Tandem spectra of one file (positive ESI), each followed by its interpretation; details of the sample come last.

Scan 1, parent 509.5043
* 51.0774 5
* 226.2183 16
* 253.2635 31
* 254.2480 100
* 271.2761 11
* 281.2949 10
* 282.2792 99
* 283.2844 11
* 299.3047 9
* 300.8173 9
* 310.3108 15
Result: [M+H]+ of C32H64N2O2; a weak lead is N-[2-(tetradecanoylamino)ethyl]hexadecanamide, CCCCCCCCCCCCCCCC(=O)NCCNC(=O)CCCCCCCCCCCCC or something close to it. Class: Fatty Acyls. Confidence 0.51. Retention time: 12.1 min.
Peak assignments: 253.2635: C16H33N2+ | 254.2480: C16H32NO+ | 281.2949: C18H37N2+ | 282.2792: C18H36NO+ | 299.3047: C18H39N2O+ | 310.3108: C20H40NO+ (loss of C12H25NO)
Ranked candidates for C32H64N2O2 [M+H]+: N-[2-(tetradecanoylamino)ethyl]hexadecanamide, CCCCCCCCCCCCCCCC(=O)NCCNC(=O)CCCCCCCCCCCCC: 0.31 | not listed: 0.69

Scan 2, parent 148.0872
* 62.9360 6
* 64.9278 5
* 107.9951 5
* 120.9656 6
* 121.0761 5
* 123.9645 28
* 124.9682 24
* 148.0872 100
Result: Likely inorganic or metal-containing ion. A better scan would help confirm this. Confidence 0.71. Retention time: 12.1 min.

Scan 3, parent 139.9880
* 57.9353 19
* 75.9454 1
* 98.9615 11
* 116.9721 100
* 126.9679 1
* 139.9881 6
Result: Likely inorganic or metal-containing ion. Confidence 0.80. Retention time: 12.1 min.

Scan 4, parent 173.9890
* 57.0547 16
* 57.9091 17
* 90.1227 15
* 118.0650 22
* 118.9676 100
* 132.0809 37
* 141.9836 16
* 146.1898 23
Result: Unknown. Retention time: 12.2 min.

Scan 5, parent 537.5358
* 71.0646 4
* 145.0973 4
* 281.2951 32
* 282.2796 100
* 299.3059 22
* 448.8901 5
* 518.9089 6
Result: [M+H]+ of C34H68N2O2; a weak lead is N-[2-(hexadecanoylamino)ethyl]hexadecanamide, CCCCCCCCCCCCCCCC(=O)NCCNC(=O)CCCCCCCCCCCCCCC or something close to it. Class: Fatty Acyls. Confidence 0.51. Retention time: 12.2 min.
Peak assignments: 145.0973: C6H13N2O2+ | 281.2951: C18H37N2+ | 282.2796: C18H36NO+ | 299.3059: C18H39N2O+
Ranked candidates for C34H68N2O2 [M+H]+: N-[2-(hexadecanoylamino)ethyl]hexadecanamide, CCCCCCCCCCCCCCCC(=O)NCCNC(=O)CCCCCCCCCCCCCCC: 0.46 | 2-hexyl-N-[2-(2-hexyldecanoylamino)ethyl]decanamide, CCCCCCCCC(CCCCCC)C(=O)NCCNC(=O)C(CCCCCC)CCCCCCCC: 0.04 | not listed: 0.50

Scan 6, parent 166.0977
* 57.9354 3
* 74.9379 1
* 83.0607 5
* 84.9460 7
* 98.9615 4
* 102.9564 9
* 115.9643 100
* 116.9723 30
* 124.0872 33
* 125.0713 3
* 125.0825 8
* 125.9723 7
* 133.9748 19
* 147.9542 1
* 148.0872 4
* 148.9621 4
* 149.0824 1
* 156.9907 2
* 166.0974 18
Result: Best ion formula, uncertain: C8H12N3O+. A better scan would help confirm this. Some main peaks are unassigned, so the spectrum may be mixed. Retention time: 12.2 min.

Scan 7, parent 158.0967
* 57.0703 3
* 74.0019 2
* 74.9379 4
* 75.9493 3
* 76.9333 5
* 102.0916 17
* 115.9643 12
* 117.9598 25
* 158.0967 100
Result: Likely inorganic or metal-containing ion. A better scan would help confirm this. Confidence 0.75. Retention time: 12.2 min.

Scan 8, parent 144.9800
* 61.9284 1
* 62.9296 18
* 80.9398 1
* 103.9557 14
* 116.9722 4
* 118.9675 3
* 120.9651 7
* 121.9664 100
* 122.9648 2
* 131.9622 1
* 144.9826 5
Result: Likely inorganic or metal-containing ion. Confidence 0.80. Retention time: 12.3 min.

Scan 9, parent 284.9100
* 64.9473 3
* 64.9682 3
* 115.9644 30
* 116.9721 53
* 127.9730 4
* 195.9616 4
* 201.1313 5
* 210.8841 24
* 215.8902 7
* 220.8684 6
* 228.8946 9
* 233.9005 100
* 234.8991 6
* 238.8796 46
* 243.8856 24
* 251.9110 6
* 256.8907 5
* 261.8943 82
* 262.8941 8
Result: Likely inorganic or metal-containing ion. Confidence 0.80. Retention time: 12.3 min.

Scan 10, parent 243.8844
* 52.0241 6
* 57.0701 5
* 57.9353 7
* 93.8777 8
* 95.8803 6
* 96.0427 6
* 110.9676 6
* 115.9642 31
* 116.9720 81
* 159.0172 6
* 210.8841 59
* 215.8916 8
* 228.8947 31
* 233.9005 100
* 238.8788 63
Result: Likely inorganic or metal-containing ion. Confidence 0.80. Retention time: 12.3 min.

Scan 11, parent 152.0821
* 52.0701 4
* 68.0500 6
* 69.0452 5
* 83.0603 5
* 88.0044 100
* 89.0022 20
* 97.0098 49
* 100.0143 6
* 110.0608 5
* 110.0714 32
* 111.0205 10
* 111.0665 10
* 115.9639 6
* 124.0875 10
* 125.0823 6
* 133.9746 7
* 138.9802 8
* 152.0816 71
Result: Best ion formula, uncertain: C7H10N3O+. Retention time: 12.3 min.

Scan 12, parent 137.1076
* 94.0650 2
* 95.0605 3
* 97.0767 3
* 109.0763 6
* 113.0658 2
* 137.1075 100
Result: Ion C8H13N2+, likely [M+H]+ of C8H12N2; structure open. Confidence 0.89. Retention time: 12.3 min.
Peak assignments: 94.0650: C6H8N+ (loss of C2H5N) | 95.0605: C5H7N2+ (loss of C3H6) | 97.0767: C5H9N2+ (loss of C3H4) | 109.0763: C6H9N2+ (loss of C2H4) | 137.1075: precursor
Ranked candidates: 2-Methyl-3-propylpyrazine, CCCc1nccnc1C as [M+H]+: 0.05 | Milameline, CON=CC1=CCCN(C)C1 as [M+H-H2O]+: 0.04 | 2-Methyl-5-propylpyrazine, CCCc1cnc(C)cn1 as [M+H]+: 0.03 | not listed: 0.88

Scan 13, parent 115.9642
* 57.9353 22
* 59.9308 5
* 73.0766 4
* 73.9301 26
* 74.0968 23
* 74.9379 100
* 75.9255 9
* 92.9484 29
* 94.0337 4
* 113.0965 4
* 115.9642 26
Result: Likely inorganic or metal-containing ion. Confidence 0.80. Retention time: 12.3 min.

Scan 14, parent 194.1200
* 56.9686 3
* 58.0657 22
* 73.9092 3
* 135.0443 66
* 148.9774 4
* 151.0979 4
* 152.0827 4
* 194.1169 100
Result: Ion C11H16NO2+, likely [M+H]+ of C11H15NO2; structure open. Confidence 0.86. Retention time: 12.3 min.
Peak assignments: 58.0657: C3H8N+ (loss of C8H8O2) | 135.0443: C8H7O2+ (loss of C3H9N) | 194.1169: precursor
Ranked candidates for C11H15NO2 [M+H]+: Butyl 4-aminobenzoate, CCCCOC(=O)c1ccc(N)cc1: 0.24 | pentyl pyridine-4-carboxylate, CCCCCOC(=O)c1ccncc1: 0.04 | not listed: 0.72

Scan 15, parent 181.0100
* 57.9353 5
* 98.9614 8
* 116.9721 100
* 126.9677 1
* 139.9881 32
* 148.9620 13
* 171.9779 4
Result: Likely inorganic or metal-containing ion. Confidence 0.80. Retention time: 12.4 min.

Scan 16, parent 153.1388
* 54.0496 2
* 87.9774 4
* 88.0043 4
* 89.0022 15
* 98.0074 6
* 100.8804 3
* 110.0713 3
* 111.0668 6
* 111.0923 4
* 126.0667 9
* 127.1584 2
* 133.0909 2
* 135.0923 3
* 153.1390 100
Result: Best ion formula, uncertain: C9H17N2+. A better scan would help confirm this. Retention time: 12.4 min.

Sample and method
Instrument: Q Exactive
Study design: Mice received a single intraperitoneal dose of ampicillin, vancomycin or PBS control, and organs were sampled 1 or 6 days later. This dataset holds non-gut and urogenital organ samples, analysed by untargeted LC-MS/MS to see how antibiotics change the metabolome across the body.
Run type: blank
Title: ABX 3D Mouse Plates 22-28
Keywords: 3DMouse
Accession: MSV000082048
